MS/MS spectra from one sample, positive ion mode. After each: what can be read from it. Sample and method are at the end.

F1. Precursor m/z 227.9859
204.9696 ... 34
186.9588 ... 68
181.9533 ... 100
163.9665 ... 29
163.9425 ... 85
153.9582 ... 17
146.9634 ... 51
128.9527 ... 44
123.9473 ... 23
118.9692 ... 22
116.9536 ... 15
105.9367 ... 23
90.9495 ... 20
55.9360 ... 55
Reads as inorganic or metal-containing ion. Confidence 0.80. Retention 580 s.

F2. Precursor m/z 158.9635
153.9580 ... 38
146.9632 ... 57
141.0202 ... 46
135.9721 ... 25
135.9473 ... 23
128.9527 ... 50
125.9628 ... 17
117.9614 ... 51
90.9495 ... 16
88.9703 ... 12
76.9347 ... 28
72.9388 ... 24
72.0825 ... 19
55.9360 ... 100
Reads as inorganic or metal-containing ion. Confidence 0.80. Retention 578 s.

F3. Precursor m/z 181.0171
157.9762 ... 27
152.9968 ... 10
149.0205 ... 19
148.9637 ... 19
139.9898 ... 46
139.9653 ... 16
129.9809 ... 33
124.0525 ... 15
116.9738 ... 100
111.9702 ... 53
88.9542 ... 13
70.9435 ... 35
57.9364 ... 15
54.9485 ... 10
Reads as inorganic or metal-containing ion. Confidence 0.80. Retention 571 s.

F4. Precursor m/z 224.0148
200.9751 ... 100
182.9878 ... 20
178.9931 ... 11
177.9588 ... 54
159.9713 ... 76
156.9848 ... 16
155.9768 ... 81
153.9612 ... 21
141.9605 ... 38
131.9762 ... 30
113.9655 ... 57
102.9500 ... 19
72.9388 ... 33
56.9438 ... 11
Reads as inorganic or metal-containing ion. Confidence 0.80. Retention 568 s.

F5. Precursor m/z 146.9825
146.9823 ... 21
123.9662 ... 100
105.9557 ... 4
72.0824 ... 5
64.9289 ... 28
Reads as inorganic or metal-containing ion. Confidence 0.80. Retention 565 s.

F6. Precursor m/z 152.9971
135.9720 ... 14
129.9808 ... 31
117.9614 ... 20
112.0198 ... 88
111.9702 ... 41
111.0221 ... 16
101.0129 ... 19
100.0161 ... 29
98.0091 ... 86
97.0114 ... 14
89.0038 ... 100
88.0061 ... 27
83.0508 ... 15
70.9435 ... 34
Mass differences fit NH3 to 135.9720, H2O + NH3 to 117.9614. Retention 567 s.

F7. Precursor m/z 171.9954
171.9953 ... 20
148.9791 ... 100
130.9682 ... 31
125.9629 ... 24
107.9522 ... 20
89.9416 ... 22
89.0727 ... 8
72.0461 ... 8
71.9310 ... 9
Reads as inorganic or metal-containing ion. Confidence 0.80. Retention 564 s.

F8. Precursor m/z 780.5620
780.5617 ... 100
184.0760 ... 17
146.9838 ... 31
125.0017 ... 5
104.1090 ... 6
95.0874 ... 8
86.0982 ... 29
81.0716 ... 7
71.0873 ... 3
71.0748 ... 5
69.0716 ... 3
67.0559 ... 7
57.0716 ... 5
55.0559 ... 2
Ion formula probably C36H84N3O10P2+. This ion alone may not settle the call. Retention 580 s.

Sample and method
Organism: Homo sapiens
Study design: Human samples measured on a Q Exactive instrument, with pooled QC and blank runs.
Method: Q Exactive
Project: data grenoble-08-06-2020-blabla
Keywords: chu
Repository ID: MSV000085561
